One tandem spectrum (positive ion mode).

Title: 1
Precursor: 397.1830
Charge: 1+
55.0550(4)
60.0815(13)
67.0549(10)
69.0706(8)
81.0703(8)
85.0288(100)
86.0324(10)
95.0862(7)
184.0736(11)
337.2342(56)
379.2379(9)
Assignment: Best ion formula, uncertain: C18H30NaO8+. It comes off at 6.0 min.
Peak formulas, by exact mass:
  55.0550 C4H7+
  67.0549 C5H7+
  69.0706 C5H9+
  81.0703 C6H9+
  85.0288 C4H5O2+
  95.0862 C7H11+

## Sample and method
Organism: Papio
MS platform: Q Exactive
Preparation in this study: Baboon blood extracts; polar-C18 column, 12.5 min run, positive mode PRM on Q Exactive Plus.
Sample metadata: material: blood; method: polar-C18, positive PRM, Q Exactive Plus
Data set: Massive UTEP BB Pos PRM 04192019
Repository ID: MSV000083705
